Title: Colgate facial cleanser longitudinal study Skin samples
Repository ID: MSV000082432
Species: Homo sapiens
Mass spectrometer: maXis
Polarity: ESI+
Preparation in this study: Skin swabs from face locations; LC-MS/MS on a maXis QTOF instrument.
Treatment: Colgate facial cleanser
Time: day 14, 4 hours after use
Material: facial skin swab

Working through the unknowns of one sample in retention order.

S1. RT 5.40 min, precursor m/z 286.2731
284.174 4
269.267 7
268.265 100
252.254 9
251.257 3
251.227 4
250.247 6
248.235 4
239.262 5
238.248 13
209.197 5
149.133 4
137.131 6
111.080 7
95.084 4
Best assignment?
The ion is C17H36NO2+. A better scan would help confirm this.

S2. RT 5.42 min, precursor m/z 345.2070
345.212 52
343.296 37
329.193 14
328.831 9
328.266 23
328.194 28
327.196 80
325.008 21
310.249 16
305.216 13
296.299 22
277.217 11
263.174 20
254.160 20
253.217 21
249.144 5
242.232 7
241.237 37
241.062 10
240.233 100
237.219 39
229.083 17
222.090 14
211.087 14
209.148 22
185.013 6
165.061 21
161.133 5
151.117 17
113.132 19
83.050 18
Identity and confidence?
Losses from the precursor: H2O to 327.196. Small ions: 113.132 C8H17+, 83.050 C5H7O+.

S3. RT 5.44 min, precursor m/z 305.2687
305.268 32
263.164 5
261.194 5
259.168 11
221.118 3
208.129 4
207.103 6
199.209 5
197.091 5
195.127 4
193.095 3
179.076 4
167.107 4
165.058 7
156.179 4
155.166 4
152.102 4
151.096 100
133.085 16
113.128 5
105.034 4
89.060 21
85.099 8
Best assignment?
C17H37O4+; most likely C17H36O4 as [M+H]+. No structure assigned. A better scan would help confirm this.
Possible structures for C17H36O4 [M+H]+ (probability): 2-[2-(2-undecoxyethoxy)ethoxy]ethanol, CCCCCCCCCCCOCCOCCOCCO 21% | 2-[2-[2-(3-methyldecoxy)ethoxy]ethoxy]ethanol, CCCCCCCC(C)CCOCCOCCOCCO 5% | 2-[2-[2-(2-methyldecoxy)ethoxy]ethoxy]ethanol, CCCCCCCCC(C)COCCOCCOCCO 3% | not listed 71%
Peak assignments: 151.096 C6H15O4+ loss of C11H22 | 305.268 precursor

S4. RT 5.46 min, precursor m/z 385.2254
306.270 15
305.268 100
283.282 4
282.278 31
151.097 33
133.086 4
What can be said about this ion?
Tentatively 2-[2-(2-undecoxyethoxy)ethoxy]ethyl hydrogen sulfate, CCCCCCCCCCCOCCOCCOCCOS(=O)(=O)O or a related isomer (C17H36O7S, [M+H]+).
Possible structures for C17H36O7S [M+H]+ (probability): 2-[2-(2-undecoxyethoxy)ethoxy]ethyl hydrogen sulfate, CCCCCCCCCCCOCCOCCOCCOS(=O)(=O)O 62% | not listed 38%
Peak assignments: 133.086 C6H13O3+ | 151.097 C6H15O4+ | 305.268 C17H37O4+ loss of SO3

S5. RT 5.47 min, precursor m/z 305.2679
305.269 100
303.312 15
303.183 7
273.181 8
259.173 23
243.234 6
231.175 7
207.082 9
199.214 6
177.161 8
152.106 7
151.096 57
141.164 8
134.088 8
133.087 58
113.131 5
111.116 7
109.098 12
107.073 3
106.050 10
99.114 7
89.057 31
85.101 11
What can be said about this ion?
Tentative composition C17H37O4+. A better scan would help confirm this.

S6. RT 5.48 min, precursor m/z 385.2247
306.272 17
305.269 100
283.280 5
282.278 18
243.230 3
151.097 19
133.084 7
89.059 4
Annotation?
Tentatively 2-[2-(2-undecoxyethoxy)ethoxy]ethyl hydrogen sulfate, CCCCCCCCCCCOCCOCCOCCOS(=O)(=O)O or a related isomer (C17H36O7S, [M+H]+).
Possible structures for C17H36O7S [M+H]+ (probability): 2-[2-(2-undecoxyethoxy)ethoxy]ethyl hydrogen sulfate, CCCCCCCCCCCOCCOCCOCCOS(=O)(=O)O 62% | not listed 38%
Peak assignments: 151.097 C6H15O4+ | 305.269 C17H37O4+ loss of SO3

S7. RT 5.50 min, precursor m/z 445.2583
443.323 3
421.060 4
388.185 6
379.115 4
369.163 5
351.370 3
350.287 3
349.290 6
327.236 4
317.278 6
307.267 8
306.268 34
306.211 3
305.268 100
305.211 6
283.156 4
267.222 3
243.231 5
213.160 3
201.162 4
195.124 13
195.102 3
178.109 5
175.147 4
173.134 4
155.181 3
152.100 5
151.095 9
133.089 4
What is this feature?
Tentative composition C26H37O6+. This spectrum alone may not be enough to confirm it. Some main peaks are unassigned, so the spectrum may be mixed.

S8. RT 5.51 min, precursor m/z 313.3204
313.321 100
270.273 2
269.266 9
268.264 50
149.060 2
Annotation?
C19H41N2O+; most likely C19H40N2O as [M+H]+. No structure assigned. A better scan would help confirm this.
Possible structures for C19H40N2O [M+H]+ (probability): N-[3-(dimethylamino)propyl]tetradecanamide, CCCCCCCCCCCCCC(=O)NCCCN(C)C 11% | not listed 89%
Peak assignments: 268.264 C17H34NO+ loss of C2H7N | 313.321 precursor

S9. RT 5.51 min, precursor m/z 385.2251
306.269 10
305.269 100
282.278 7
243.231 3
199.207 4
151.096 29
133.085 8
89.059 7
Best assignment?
Tentatively 2-[2-(2-undecoxyethoxy)ethoxy]ethyl hydrogen sulfate, CCCCCCCCCCCOCCOCCOCCOS(=O)(=O)O or a related isomer (C17H36O7S, [M+H]+). Class: Organic sulfuric acids and derivatives.
Possible structures for C17H36O7S [M+H]+ (probability): 2-[2-(2-undecoxyethoxy)ethoxy]ethyl hydrogen sulfate, CCCCCCCCCCCOCCOCCOCCOS(=O)(=O)O 62% | not listed 38%
Peak assignments: 89.059 C4H9O2+ | 133.085 C6H13O3+ | 151.096 C6H15O4+ | 305.269 C17H37O4+ loss of SO3

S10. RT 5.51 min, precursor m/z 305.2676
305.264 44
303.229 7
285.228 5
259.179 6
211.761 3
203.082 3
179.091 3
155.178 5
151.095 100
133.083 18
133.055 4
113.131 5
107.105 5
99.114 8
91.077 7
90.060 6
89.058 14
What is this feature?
C17H37O4+; most likely C17H36O4 as [M+H]+. No structure assigned. A better scan would help confirm this.
Possible structures for C17H36O4 [M+H]+ (probability): 2-[2-(2-undecoxyethoxy)ethoxy]ethanol, CCCCCCCCCCCOCCOCCOCCO 21% | 2-[2-[2-(3-methyldecoxy)ethoxy]ethoxy]ethanol, CCCCCCCC(C)CCOCCOCCOCCO 5% | 2-[2-[2-(2-methyldecoxy)ethoxy]ethoxy]ethanol, CCCCCCCCC(C)COCCOCCOCCO 3% | not listed 71%
Peak assignments: 151.095 C6H15O4+ loss of C11H22 | 155.178 C11H23+ loss of C6H14O4 | 305.264 precursor

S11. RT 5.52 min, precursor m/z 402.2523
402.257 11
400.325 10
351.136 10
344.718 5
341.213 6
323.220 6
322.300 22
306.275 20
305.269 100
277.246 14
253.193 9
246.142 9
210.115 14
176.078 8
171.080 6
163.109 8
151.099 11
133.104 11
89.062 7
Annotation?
C17H40NO7S+; most likely C17H36O7S as [M+NH4]+. No structure assigned.
Possible structures for C17H36O7S [M+NH4]+ (probability): 2-[2-(2-undecoxyethoxy)ethoxy]ethyl hydrogen sulfate, CCCCCCCCCCCOCCOCCOCCOS(=O)(=O)O 47% | not listed 53%
Peak assignments: 133.104 C7H17S+ | 171.080 C12H11O+ | 210.115 C8H20NO3S+ loss of C9H20O4 | 305.269 C17H37O4+ loss of H3NO3S

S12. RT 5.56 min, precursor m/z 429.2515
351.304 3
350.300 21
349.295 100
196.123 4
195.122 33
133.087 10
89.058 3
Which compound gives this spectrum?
Tentatively CCCCCCCCCCCOCCOCCOCCOCCOS(=O)(=O)O or a related isomer (C19H40O8S, [M+H]+).
Possible structures for C19H40O8S [M+H]+ (probability): CCCCCCCCCCCOCCOCCOCCOCCOS(=O)(=O)O 53% | not listed 47%
Peak assignments: 133.087 C6H13O3+ | 195.122 C8H19O5+ | 349.295 C19H41O5+ loss of SO3

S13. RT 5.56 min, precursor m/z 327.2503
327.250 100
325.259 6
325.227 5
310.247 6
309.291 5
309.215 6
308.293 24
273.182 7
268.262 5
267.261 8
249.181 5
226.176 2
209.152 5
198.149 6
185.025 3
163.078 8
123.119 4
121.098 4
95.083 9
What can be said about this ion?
Tentative composition C19H35O4+. A better scan would help confirm this.

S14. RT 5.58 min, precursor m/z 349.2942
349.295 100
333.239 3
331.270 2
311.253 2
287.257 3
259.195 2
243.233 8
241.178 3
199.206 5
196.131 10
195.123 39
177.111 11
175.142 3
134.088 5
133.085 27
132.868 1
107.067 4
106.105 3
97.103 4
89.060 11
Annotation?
C19H41O5+; most likely C19H40O5 as [M+H]+. No structure assigned. A better scan would help confirm this.
Possible structures for C19H40O5 [M+H]+ (probability): 2-[2-[2-(2-undecoxyethoxy)ethoxy]ethoxy]ethanol, CCCCCCCCCCCOCCOCCOCCOCCO 31% | 2-[2-[2-[2-(3-methyldecoxy)ethoxy]ethoxy]ethoxy]ethanol, CCCCCCCC(C)CCOCCOCCOCCOCCO 5% | 2-[2-[2-[2-(2-methyldecoxy)ethoxy]ethoxy]ethoxy]ethanol, CCCCCCCCC(C)COCCOCCOCCOCCO 5% | 2-[2-[2-[2-(7-methyldecoxy)ethoxy]ethoxy]ethoxy]ethanol, CCCC(C)CCCCCCOCCOCCOCCOCCO 3% | not listed 56%
Peak assignments: 195.123 C8H19O5+ loss of C11H22 | 199.206 C13H27O+ loss of C6H14O4 | 287.257 C17H35O3+ loss of C2H6O2 | 349.295 precursor

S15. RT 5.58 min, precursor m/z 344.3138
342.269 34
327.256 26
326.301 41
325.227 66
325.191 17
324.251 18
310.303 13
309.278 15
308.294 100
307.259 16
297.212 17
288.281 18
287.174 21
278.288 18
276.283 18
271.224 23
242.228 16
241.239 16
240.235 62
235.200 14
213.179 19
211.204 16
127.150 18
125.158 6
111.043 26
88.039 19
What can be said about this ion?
A weak lead: Cer 20:0;O2, C20H41NO3, [M+H]+. Some main peaks are unassigned, so the spectrum may be mixed.

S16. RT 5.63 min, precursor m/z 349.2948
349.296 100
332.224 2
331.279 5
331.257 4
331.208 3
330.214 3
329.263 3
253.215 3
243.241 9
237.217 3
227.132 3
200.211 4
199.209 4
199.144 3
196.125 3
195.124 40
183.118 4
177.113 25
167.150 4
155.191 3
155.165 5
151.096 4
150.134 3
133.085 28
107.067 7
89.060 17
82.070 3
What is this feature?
C19H41O5+; most likely C19H40O5 as [M+H]+. No structure assigned. A better scan would help confirm this.
Possible structures for C19H40O5 [M+H]+ (probability): 2-[2-[2-(2-undecoxyethoxy)ethoxy]ethoxy]ethanol, CCCCCCCCCCCOCCOCCOCCOCCO 27% | 2-[2-[2-[2-(3-methyldecoxy)ethoxy]ethoxy]ethoxy]ethanol, CCCCCCCC(C)CCOCCOCCOCCOCCO 6% | 2-[2-[2-[2-(2-methyldecoxy)ethoxy]ethoxy]ethoxy]ethanol, CCCCCCCCC(C)COCCOCCOCCOCCO 5% | 2-[2-[2-[2-(7-methyldecoxy)ethoxy]ethoxy]ethoxy]ethanol, CCCC(C)CCCCCCOCCOCCOCCOCCO 4% | 2-[2-[2-[2-(3-ethylnonoxy)ethoxy]ethoxy]ethoxy]ethanol, CCCCCCC(CC)CCOCCOCCOCCOCCO 3% | not listed 55%
Peak assignments: 151.096 C6H15O4+ loss of C13H26O | 195.124 C8H19O5+ loss of C11H22 | 253.215 C16H29O2+ loss of C3H12O3 | 349.296 precursor
